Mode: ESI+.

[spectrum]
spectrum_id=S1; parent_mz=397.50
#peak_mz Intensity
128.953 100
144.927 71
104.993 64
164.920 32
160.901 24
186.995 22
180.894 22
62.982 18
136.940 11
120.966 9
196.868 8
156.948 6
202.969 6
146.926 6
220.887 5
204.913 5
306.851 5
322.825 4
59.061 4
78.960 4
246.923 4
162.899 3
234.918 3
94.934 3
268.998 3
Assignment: Likely inorganic or metal-containing ion. (p = 0.80). RT = 238 s

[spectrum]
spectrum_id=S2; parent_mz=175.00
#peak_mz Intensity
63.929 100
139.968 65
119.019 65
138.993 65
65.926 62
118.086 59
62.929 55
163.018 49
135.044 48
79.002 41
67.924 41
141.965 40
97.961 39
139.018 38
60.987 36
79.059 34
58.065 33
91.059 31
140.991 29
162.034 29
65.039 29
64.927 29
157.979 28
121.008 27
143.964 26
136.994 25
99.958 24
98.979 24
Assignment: Likely inorganic or metal-containing ion. A better scan would help confirm this. (p = 0.78). RT = 249 s

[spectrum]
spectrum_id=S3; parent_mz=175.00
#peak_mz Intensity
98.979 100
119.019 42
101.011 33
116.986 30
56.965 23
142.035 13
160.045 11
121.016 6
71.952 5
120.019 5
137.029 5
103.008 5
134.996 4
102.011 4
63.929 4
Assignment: Likely inorganic or metal-containing ion. A better scan would help confirm this. (p = 0.78). RT = 287 s

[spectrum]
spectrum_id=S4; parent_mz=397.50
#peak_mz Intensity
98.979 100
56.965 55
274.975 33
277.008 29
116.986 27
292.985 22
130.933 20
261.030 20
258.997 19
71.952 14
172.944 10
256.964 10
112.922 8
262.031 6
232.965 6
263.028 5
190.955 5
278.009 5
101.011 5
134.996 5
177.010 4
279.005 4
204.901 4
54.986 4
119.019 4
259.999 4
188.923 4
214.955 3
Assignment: Likely inorganic or metal-containing ion. A better scan would help confirm this. (p = 0.78). RT = 317 s

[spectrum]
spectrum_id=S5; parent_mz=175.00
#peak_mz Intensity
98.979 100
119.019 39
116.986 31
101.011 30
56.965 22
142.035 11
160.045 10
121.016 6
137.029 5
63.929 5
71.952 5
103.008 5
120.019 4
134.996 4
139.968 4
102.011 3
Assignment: Likely inorganic or metal-containing ion. A better scan would help confirm this. (p = 0.78). RT = 322 s

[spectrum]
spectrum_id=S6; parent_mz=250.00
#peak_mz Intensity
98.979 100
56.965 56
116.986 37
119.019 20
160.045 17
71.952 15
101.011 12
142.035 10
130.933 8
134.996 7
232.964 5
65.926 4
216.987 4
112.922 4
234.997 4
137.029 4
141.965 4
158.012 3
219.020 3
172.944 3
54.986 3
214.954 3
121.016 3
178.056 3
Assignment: Likely inorganic or metal-containing ion. A better scan would help confirm this. (p = 0.78). RT = 332 s

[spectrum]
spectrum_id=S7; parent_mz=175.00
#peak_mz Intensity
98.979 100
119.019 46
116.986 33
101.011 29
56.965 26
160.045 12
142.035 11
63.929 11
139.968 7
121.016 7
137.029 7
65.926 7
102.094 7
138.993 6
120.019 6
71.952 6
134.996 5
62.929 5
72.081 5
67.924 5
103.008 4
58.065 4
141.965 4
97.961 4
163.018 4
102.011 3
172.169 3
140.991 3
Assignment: Likely inorganic or metal-containing ion. A better scan would help confirm this. (p = 0.78). RT = 350 s

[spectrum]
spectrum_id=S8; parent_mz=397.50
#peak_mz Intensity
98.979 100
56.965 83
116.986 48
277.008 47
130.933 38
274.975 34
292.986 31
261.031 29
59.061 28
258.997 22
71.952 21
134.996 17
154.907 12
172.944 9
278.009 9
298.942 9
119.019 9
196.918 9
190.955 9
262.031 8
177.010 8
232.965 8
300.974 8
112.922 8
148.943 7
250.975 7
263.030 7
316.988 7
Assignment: Likely inorganic or metal-containing ion. (p = 0.80). RT = 360 s

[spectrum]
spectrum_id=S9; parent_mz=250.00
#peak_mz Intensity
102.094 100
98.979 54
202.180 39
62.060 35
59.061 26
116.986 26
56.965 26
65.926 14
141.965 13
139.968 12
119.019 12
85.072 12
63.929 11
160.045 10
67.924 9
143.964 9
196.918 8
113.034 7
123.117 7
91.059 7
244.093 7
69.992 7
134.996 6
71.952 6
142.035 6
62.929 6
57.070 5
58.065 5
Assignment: Likely inorganic or metal-containing ion. A better scan would help confirm this. (p = 0.78). RT = 384 s

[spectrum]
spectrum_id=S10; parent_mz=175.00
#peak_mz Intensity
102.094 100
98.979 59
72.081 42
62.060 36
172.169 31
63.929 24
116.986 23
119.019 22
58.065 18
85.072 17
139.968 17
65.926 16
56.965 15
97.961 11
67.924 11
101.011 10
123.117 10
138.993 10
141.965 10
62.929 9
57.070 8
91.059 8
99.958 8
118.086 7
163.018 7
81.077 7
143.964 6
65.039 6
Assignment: Likely inorganic or metal-containing ion. A better scan would help confirm this. (p = 0.78). RT = 395 s

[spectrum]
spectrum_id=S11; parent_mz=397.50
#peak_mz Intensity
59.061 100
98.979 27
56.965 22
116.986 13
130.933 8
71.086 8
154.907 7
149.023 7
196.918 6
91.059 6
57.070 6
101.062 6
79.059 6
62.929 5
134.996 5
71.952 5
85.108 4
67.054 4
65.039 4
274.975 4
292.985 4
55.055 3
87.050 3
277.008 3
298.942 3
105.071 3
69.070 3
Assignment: Likely inorganic or metal-containing ion. A better scan would help confirm this. (p = 0.78). RT = 400 s

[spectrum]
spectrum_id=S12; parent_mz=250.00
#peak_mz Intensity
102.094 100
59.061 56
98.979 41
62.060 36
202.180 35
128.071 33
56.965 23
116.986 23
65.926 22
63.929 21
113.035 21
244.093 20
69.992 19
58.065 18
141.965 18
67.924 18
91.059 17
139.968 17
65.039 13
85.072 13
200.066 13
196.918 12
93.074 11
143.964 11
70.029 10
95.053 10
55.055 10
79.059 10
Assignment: Likely inorganic or metal-containing ion. A better scan would help confirm this. (p = 0.78). RT = 412 s

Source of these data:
Study organism: Air samples (PM2.5)
MS platform: Q Exactive HF-X
Preparation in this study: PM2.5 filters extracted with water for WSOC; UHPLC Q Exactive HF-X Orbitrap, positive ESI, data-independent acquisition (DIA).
Material: PM2.5 air particulate
Extract: water (water-soluble organic compounds)
Project: MCOH LC-Orbitrap HRMS ESI+ WSOC Dataset
Tags: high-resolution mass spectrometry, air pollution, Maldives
